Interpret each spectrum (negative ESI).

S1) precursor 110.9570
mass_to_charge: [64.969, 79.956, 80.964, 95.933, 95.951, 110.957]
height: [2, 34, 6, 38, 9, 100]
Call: Likely inorganic or metal-containing ion. A better scan would help confirm this. Confidence 0.78. The spectrum may be mixed. Retention time: 1.4 min. CE 30.

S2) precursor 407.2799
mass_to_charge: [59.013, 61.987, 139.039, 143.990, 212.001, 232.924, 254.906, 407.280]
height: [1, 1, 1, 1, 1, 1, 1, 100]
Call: Ion formula probably C24H39O5-. A better scan would help confirm this. Retention time: 1.5 min. CE 30.

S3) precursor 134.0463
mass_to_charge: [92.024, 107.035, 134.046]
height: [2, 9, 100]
ann: ["C4H2N3- (CH2N2 lost)", "C4H3N4- (HCN lost)", "C5H4N5- (precursor)"]
Call: [M-H]- of C5H5N5; best candidate, uncertain: Adenine, Nc1nc[nH]c2ncnc1-2. A better scan would help confirm this. Confidence 0.54. Retention time: 1.3 min. CE 30.
Chance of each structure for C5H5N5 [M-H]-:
Adenine, Nc1nc[nH]c2ncnc1-2 54%
1H-Pyrazolo[3,4-d]pyrimidin-4-amine, Nc1ncnc2[nH]ncc12 11%
1,6-dihydroimidazo[4,5-e][1,2,4]triazepine, C1=NNC=Nc2nc[nH]c21 3%
other 32%

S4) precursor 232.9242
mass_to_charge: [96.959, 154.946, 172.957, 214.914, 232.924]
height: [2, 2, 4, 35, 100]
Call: Likely inorganic or metal-containing ion. Confidence 0.80. Retention time: 1.4 min. CE 30.

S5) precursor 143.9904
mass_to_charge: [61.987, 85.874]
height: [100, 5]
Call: Likely inorganic or metal-containing ion. Confidence 0.65. Retention time: 1.3 min. CE 30.

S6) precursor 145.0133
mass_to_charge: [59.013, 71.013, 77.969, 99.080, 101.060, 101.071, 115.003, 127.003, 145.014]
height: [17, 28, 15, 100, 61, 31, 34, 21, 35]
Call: Composition C5H5O5-; not identified further. The spectrum may be mixed. Retention time: 1.4 min. CE 30.

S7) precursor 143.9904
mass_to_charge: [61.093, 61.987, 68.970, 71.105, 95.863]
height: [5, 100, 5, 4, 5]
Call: Likely inorganic or metal-containing ion. Confidence 0.65. Retention time: 1.4 min. CE 30.

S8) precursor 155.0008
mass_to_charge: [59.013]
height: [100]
ann: ["C2H3O2- (CH4O3S lost)"]
Call: Ion formula probably C3H7O5S-. Another ion of the same compound would help confirm this. Confidence 0.52. Retention time: 1.3 min. CE 30.

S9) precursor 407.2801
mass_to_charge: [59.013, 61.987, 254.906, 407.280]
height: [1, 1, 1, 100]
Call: Ion formula probably C24H39O5-. Retention time: 1.3 min. CE 30.

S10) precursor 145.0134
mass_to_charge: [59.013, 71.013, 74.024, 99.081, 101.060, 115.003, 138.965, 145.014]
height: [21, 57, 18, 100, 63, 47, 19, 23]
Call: Composition C5H5O5-; not identified further. Retention time: 1.5 min. CE 30.

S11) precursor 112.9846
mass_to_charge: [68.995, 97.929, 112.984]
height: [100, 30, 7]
ann: ["CF3- (CO2 lost)", null, "C2F3O2- (precursor)"]
Call: [M-H]- of C2HF3O2, probably Trifluoroacetic acid, O=C(O)C(F)(F)F. Confidence 0.82. Retention time: 1.3 min. CE 30.
Chance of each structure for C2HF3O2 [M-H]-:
Trifluoroacetic acid, O=C(O)C(F)(F)F 82%
other 18%

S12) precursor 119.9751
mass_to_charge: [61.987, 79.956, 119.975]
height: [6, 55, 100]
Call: Ion formula probably C2H2NO3S-. Confidence 0.84. Retention time: 1.4 min. CE 30.

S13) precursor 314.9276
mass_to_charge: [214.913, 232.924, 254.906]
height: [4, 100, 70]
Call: Likely inorganic or metal-containing ion. Confidence 0.80. Retention time: 1.3 min. CE 30.

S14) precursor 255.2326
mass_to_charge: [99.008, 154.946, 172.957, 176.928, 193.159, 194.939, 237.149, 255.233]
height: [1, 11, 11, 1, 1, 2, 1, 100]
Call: Likely formula C16H32O2 ([M-H]-, ion C16H31O2-). Retention time: 1.3 min. CE 30.

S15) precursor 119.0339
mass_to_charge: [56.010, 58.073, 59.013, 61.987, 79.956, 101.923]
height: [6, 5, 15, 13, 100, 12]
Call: Precursor loses C2H4O2 to 59.013. Retention time: 1.4 min. CE 30.

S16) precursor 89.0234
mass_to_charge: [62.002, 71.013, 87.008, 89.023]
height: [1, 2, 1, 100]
ann: [null, "C3H3O2- (H2O lost)", null, "C3H5O3- (precursor)"]
Call: Likely formula C3H6O3 ([M-H]-, ion C3H5O3-). Confidence 0.83. Retention time: 1.4 min. CE 30.
Chance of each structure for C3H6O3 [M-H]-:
Dihydroxyacetone, O=C(CO)CO 18%
Lactic acid, CC(O)C(=O)O 7%
1,1-dihydroxypropan-2-one, CC(=O)C(O)O 5%
Glyceraldehyde, O=CC(O)CO 4%
other 66%

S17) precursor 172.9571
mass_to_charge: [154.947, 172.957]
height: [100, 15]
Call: Likely inorganic or metal-containing ion. Confidence 0.80. Retention time: 1.3 min. CE 30.

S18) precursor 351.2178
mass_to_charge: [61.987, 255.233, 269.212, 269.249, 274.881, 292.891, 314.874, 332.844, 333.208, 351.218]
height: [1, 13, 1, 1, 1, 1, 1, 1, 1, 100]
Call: Candidate ion formulas, none certain: C20H31O5- (32% of fragment height). Top candidate: [M-H]- of C20H32O5. Retention time: 1.4 min. CE 30.

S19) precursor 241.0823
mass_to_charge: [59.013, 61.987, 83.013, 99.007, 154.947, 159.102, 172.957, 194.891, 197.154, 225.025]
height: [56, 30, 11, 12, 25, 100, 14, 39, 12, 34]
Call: Not annotated. The spectrum may be mixed. Retention time: 1.3 min. CE 30.

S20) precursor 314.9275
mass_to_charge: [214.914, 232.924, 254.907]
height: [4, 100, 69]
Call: Likely inorganic or metal-containing ion. Confidence 0.80. Retention time: 1.4 min. CE 30.

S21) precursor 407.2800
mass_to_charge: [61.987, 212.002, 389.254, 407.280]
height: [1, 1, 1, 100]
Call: Ion formula probably C24H39O5-. A better scan would help confirm this. Retention time: 1.4 min. CE 30.

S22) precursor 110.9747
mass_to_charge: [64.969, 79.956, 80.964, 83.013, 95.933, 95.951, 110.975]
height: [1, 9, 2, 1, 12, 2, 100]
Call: Likely inorganic or metal-containing ion. Confidence 0.80. Retention time: 1.4 min. CE 30.

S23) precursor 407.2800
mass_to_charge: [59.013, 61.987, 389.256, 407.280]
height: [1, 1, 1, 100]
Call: Ion formula probably C24H39O5-. A better scan would help confirm this. Retention time: 1.3 min. CE 30.

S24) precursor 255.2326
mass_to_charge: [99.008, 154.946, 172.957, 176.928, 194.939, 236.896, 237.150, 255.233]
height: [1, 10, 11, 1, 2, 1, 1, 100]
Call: Likely formula C16H32O2 ([M-H]-, ion C16H31O2-). Retention time: 1.4 min. CE 30.

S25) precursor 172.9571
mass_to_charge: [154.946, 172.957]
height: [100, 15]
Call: Likely inorganic or metal-containing ion. Confidence 0.80. Retention time: 1.4 min. CE 30.

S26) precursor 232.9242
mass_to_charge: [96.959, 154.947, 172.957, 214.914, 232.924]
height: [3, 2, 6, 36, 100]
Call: Likely inorganic or metal-containing ion. Confidence 0.80. Retention time: 1.4 min. CE 30.

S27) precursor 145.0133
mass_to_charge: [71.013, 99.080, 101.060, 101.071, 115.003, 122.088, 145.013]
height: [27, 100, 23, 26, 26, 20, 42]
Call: Composition C5H5O5-; not identified further. A better scan would help confirm this. The spectrum may be mixed. Retention time: 1.3 min. CE 30.

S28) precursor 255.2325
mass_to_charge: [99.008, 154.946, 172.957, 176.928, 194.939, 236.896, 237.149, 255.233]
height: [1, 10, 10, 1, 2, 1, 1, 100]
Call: Likely formula C16H32O2 ([M-H]-, ion C16H31O2-). Retention time: 1.5 min. CE 30.

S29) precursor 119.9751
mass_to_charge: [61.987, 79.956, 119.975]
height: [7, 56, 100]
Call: Ion formula probably C2H2NO3S-. Confidence 0.84. Retention time: 1.4 min. CE 30.

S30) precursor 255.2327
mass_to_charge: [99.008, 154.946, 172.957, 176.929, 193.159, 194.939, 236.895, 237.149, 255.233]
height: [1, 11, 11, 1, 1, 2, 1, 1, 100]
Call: Likely formula C16H32O2 ([M-H]-, ion C16H31O2-). Retention time: 1.3 min. CE 30.

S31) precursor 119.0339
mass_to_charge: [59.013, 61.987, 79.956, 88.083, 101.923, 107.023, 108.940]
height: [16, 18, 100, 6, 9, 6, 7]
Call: Precursor loses C2H4O2 to 59.013. Retention time: 1.3 min. CE 30.

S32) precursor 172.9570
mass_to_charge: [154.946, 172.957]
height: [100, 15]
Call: Likely inorganic or metal-containing ion. Confidence 0.80. Retention time: 1.5 min. CE 30.

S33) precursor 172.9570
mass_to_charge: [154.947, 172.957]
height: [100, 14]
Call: Likely inorganic or metal-containing ion. Confidence 0.80. Retention time: 1.4 min. CE 30.

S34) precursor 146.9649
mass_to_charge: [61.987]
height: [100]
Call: Likely inorganic or metal-containing ion. Confidence 0.65. Retention time: 1.4 min. CE 30.

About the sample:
Source: Mus musculus
Acquired on: Thermo Q Exactive HF-X Orbitrap
Material: Liver
Extract: acetonitrile/methanol/water 4/4/2
Treatment: fasting 18 h
Genotype: hepatic Pptc7 knockout
Method: HILIC negative mode
Run details: chromatography: HILIC; Merck ZIC-HILIC (2.1x100 mm, 3.5 μm)
Study: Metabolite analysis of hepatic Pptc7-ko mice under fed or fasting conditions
